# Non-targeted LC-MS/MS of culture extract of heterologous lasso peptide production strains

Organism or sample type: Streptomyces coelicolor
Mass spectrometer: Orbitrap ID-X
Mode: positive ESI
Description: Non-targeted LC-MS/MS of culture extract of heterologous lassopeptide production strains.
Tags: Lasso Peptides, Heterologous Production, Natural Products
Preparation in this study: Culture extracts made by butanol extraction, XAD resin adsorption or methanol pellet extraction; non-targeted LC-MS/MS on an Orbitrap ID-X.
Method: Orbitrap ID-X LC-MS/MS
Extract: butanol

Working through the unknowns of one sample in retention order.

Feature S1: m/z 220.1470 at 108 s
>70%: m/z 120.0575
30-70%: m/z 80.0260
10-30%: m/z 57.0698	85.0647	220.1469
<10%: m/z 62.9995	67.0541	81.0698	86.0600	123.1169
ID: C11H23ClNO+; most likely C11H22ClNO as [M+H]+. No structure assigned.
Ranked candidates for C11H22ClNO [M+H]+: CC1(C)CC(O)CC(C)(C)N1CCCl (in silico): 0.18; not listed: 0.82
Peaks: 57.0698: C4H9+; 62.9995: C2H4Cl+; 80.0260: C2H7ClN+; 81.0698: C6H9+; 85.0647: C5H9O+; 86.0600: C4H8NO+; 120.0575: C5H11ClN+; 123.1169: C9H15+ (C2H8ClNO lost); 220.1469: C11H23ClNO+ precursor

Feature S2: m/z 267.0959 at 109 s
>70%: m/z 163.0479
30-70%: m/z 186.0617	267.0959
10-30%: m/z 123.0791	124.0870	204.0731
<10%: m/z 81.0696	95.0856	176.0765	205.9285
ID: C10H16N2NaO5+; most likely C10H16N2O5 as [M+Na]+. No structure assigned. This ion alone may not settle the call.
Peaks: 81.0696: C6H9+; 95.0856: C7H11+; 163.0479: C6H8N2NaO2+; 267.0959: C10H16N2NaO5+ precursor

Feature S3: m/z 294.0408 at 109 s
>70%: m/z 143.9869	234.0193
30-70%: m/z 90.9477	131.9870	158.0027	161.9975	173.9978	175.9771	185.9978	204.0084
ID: Likely inorganic or metal-containing ion.

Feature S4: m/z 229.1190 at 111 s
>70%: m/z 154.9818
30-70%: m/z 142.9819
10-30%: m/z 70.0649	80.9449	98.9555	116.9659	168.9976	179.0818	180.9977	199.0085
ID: Composition C10H17N2O4+; not identified further. This scan alone may not settle the call. Some main peaks are unassigned, so the spectrum may be mixed.

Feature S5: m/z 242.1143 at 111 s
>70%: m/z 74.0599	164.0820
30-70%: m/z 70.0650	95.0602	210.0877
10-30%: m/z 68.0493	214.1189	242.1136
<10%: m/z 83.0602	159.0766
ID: C10H16N3O4+; most likely C10H15N3O4 as [M+H]+. No structure assigned.
Ranked candidates for C10H15N3O4 [M+H]+: COCC(NC(=O)C1CCCN1C#N)C(=O)O (in silico): 0.08; 2-imino-3-methylene-5-(carboxy-threoninyl)pyrrolidine, C=C1CC(C(=O)NC(C(=O)O)C(C)O)NC1=N: 0.04; not listed: 0.88
Peaks: 68.0493: C4H6N+; 70.0650: C4H8N+; 74.0599: C3H8NO+; 83.0602: C4H7N2+; 95.0602: C5H7N2+; 159.0766: C6H11N2O3+ (C4H5NO lost); 164.0820: C8H10N3O+ (C2H6O3 lost); 210.0877: C9H12N3O3+ (CH4O lost); 214.1189: C9H16N3O3+ (CO lost); 242.1136: C10H16N3O4+ precursor

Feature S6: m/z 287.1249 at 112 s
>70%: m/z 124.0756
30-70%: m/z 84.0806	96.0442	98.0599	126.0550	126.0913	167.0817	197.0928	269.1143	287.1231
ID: Ion formula probably C12H19N2O6+. This ion alone may not settle the call.
Peaks: 84.0806: C5H10N+; 96.0442: C5H6NO+; 98.0599: C5H8NO+; 124.0756: C7H10NO+; 126.0550: C6H8NO2+; 126.0913: C7H12NO+; 167.0817: C8H11N2O2+; 197.0928: C9H13N2O3+ (C3H6O3 lost); 287.1231: C12H19N2O6+ precursor

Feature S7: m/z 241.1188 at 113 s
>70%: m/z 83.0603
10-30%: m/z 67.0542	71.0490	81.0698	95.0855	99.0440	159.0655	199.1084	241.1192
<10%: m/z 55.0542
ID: Ion formula probably C11H17N2O4+.
Peaks: 55.0542: C4H7+; 67.0542: C5H7+; 71.0490: C4H7O+; 81.0698: C6H9+; 83.0603: C4H7N2+; 95.0855: C7H11+; 99.0440: C5H7O2+; 159.0655: C7H11O4+ (C4H6N2 lost); 199.1084: C9H15N2O3+ (C2H2O lost); 241.1192: C11H17N2O4+ precursor

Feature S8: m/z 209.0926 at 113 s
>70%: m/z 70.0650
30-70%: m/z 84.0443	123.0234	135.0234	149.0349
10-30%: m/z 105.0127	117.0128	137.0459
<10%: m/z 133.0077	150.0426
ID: Ion formula probably C10H13N2O3+.
Peaks: 70.0650: C4H8N+; 84.0443: C4H6NO+; 149.0349: C7H5N2O2+ (C3H8O lost)

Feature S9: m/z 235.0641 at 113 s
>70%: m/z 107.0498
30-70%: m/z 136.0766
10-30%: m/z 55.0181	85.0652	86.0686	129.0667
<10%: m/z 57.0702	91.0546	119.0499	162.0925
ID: Small ions: 107.0498 C7H7O+, 85.0652 C5H9O+, 55.0181 C3H3O+.

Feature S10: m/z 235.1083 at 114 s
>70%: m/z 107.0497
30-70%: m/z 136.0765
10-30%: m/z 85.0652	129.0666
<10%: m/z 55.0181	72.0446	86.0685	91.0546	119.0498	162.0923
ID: [M+H]+ of C12H14N2O3; a weak lead is cyclo(L-Tyr-Ala), CC1NC(=O)C(Cc2ccc(O)cc2)NC1=O or something close to it. Class: Carboxylic acids and derivatives.
Ranked candidates for C12H14N2O3 [M+H]+: cyclo(L-Tyr-Ala), CC1NC(=O)C(Cc2ccc(O)cc2)NC1=O: 0.66; CC(O)C1=NC(Cc2ccc(O)cc2)C(=O)N1 (in silico): 0.03; not listed: 0.31
Peaks: 55.0181: C3H3O+; 72.0446: C3H6NO+; 85.0652: C5H9O+; 91.0546: C7H7+; 107.0497: C7H7O+; 119.0498: C8H7O+; 129.0666: C5H9N2O2+; 136.0765: C8H10NO+ (C4H5NO2 lost)

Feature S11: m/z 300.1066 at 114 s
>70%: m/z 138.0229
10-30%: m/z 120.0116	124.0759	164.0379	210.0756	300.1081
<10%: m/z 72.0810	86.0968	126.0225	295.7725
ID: Small ions: 124.0759 C7H10NO+, 86.0968 C5H12N+, 72.0810 C4H10N+.

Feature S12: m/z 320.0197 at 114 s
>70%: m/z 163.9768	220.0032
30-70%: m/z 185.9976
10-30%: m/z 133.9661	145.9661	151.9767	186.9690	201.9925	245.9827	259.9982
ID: Likely inorganic or metal-containing ion.

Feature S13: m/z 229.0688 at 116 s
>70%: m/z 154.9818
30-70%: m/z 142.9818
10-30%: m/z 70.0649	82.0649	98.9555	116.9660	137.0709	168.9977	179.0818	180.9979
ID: Small ions: 137.0709 C7H9N2O+, 82.0649 C5H8N+, 70.0649 C4H8N+. Often a marker: 70.0649 (proline immonium); isomers are possible.

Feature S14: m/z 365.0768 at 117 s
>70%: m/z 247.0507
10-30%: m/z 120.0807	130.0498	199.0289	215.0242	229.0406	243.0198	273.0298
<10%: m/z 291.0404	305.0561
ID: Small ions: 130.0498 C5H8NO3+, 120.0807 C8H10N+. Formula candidates: C11H17N4O8S+ (96% of fragment height).

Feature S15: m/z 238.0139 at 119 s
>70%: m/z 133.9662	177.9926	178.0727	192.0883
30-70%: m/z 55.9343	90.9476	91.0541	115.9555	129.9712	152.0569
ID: Mass differences fit C2H4O2 to 177.9926.

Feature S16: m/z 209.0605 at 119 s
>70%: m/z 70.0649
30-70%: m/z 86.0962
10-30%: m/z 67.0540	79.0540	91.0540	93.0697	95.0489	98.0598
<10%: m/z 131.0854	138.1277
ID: Small ions: 131.0854 C10H11+, 98.0598 C5H8NO+, 86.0962 C5H12N+, 70.0649 C4H8N+, 67.0540 C5H7+. Often a marker: 86.0962 (leucine or isoleucine immonium), 70.0649 (proline immonium); isomers are possible.

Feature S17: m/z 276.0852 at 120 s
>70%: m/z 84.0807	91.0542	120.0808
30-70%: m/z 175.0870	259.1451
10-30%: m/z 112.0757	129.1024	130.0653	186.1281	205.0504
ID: Small ions: 130.0653 C9H8N+, 129.1024 C6H13N2O+, 120.0808 C8H10N+, 112.0757 C6H10NO+, 91.0542 C7H7+, 84.0807 C5H10N+. Often a marker: 130.0653 (indole methylene), 120.0808 (phenylalanine immonium), 91.0542 (benzyl or tropylium); isomers are possible.

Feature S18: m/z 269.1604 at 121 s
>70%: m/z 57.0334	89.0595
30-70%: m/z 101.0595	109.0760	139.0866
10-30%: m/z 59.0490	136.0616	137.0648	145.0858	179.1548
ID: Small ions: 139.0866 C7H11N2O+, 109.0760 C6H9N2+, 89.0595 C4H9O2+, 59.0490 C3H7O+, 57.0334 C3H5O+. Often a marker: 89.0595 (polyethylene glycol unit); isomers are possible. Formula candidates: C12H21N4O3+ (91% of fragment height).

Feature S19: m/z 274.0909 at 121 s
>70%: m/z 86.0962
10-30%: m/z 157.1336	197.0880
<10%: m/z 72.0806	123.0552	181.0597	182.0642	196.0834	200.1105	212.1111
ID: Ion formula probably C10H13N5NaO3+. This ion alone may not settle the call.

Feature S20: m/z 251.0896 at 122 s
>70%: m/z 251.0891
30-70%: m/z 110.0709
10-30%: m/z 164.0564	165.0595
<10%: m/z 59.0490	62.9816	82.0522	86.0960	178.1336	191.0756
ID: Mass differences fit C2H8NO4P to 110.0709. Small ions: 110.0709 C5H8N3+, 86.0960 C5H12N+, 59.0490 C3H7O+. Often a marker: 110.0709 (histidine immonium); isomers are possible.

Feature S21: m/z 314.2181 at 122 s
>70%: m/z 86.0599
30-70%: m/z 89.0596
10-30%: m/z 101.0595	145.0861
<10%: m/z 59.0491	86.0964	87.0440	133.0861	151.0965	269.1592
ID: Ion formula probably C13H32NO7+. The call may need more than this one scan.
Peaks: 59.0491: C3H7O+; 89.0596: C4H9O2+; 101.0595: C5H9O2+; 133.0861: C6H13O3+; 145.0861: C7H13O3+; 151.0965: C6H15O4+

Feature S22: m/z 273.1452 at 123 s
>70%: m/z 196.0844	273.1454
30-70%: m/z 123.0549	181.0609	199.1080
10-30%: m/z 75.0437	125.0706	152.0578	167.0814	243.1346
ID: Mass differences fit CH2O to 243.1346. Small ions: 167.0814 C8H11N2O2+, 75.0437 C3H7O2+.

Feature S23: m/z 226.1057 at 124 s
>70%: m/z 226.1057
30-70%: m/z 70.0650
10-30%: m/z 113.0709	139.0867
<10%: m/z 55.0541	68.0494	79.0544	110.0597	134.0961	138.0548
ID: C9H17NNaO4+; most likely C9H17NO4 as [M+Na]+. No structure assigned. This ion alone may not settle the call.
Peaks: 55.0541: C4H7+; 68.0494: C4H6N+; 70.0650: C4H8N+; 79.0544: C6H7+; 110.0597: C6H8NO+; 134.0961: C9H12N+ (H5NaO4 lost); 138.0548: C7H8NO2+ (C2H9NaO2 lost); 226.1057: C9H17NNaO4+ precursor

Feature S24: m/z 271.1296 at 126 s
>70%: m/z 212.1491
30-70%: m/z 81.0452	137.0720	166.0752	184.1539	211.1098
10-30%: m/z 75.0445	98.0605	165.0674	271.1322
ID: Ion formula probably C12H19N2O5+. This scan alone may not settle the call.

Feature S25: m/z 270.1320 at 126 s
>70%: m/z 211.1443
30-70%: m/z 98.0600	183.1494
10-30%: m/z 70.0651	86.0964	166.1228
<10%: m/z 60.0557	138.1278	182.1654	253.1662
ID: Ion formula probably C11H21NNaO5+. This ion alone may not settle the call. Some main peaks are unassigned, so the spectrum may be mixed.

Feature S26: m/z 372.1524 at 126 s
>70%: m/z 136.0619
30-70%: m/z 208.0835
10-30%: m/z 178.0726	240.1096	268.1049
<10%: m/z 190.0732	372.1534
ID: [M+H]+ of C14H21N5O7; a weak lead is OCC(O)C(O)CNc1ncnc2c1ncn2C1OC(CO)C(O)C1O or something close to it. Class: Purine nucleosides.
Ranked candidates for C14H21N5O7 [M+H]+: COC(Nc1ncnc2c1ncn2C1OC(CO)C(O)C1O)C(O)CO (in silico): 0.08; OCC(O)C(O)CNc1ncnc2c1ncn2C1OC(CO)C(O)C1O: 0.05; not listed: 0.87
Peaks: 136.0619: C5H6N5+; 178.0726: C7H8N5O+; 208.0835: C8H10N5O2+; 240.1096: C9H14N5O3+; 268.1049: C10H14N5O4+; 372.1534: C14H22N5O7+ precursor

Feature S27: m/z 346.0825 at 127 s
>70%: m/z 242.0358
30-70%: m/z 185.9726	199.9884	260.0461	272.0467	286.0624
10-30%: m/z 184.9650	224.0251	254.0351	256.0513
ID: Unknown.

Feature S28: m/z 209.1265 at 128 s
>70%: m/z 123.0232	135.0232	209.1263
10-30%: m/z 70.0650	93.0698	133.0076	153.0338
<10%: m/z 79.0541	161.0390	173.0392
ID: Small ions: 93.0698 C7H9+, 79.0541 C6H7+, 70.0650 C4H8N+.

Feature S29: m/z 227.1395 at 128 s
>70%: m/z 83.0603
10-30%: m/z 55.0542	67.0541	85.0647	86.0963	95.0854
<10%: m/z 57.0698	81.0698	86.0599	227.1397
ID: C11H19N2O3+; most likely C11H18N2O3 as [M+H]+. No structure assigned.
Peaks: 55.0542: C4H7+; 57.0698: C4H9+; 67.0541: C5H7+; 81.0698: C6H9+; 83.0603: C4H7N2+; 86.0599: C4H8NO+; 86.0963: C5H12N+; 95.0854: C7H11+; 227.1397: C11H19N2O3+ precursor

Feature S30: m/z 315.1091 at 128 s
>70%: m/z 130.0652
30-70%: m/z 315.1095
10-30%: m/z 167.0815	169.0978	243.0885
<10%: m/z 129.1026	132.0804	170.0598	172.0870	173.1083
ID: Small ions: 172.0870 C10H10N3+, 167.0815 C8H11N2O2+, 132.0804 C9H10N+, 130.0652 C9H8N+, 129.1026 C6H13N2O+. Often a marker: 130.0652 (indole methylene); isomers are possible.

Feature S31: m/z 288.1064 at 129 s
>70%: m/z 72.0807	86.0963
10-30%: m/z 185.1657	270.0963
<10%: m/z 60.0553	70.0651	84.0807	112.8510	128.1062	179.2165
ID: Mass differences fit H2O to 270.0963. Small ions: 86.0963 C5H12N+, 84.0807 C5H10N+, 72.0807 C4H10N+, 70.0651 C4H8N+. Often a marker: 86.0963 (leucine or isoleucine immonium); isomers are possible.

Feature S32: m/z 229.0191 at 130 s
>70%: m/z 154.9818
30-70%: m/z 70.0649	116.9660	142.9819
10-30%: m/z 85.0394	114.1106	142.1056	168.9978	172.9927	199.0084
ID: Mass differences fit CH2O to 199.0084, C2H4O2 to 168.9978.

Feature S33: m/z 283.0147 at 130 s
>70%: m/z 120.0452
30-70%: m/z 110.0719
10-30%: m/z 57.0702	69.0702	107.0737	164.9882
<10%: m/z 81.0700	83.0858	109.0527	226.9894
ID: Small ions: 81.0700 C6H9+, 69.0702 C5H9+, 57.0702 C4H9+. Formula candidates: C11H9Cl2N4O+ (70% of fragment height).

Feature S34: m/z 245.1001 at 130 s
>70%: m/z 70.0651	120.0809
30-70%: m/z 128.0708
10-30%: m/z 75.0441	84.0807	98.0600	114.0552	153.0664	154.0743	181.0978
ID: Small ions: 128.0708 C6H10NO2+, 120.0809 C8H10N+, 114.0552 C5H8NO2+, 98.0600 C5H8NO+, 84.0807 C5H10N+, 75.0441 C3H7O2+, 70.0651 C4H8N+. Often a marker: 120.0809 (phenylalanine immonium), 84.0807 (lysine or pipecolate immonium), 70.0651 (proline immonium); isomers are possible.
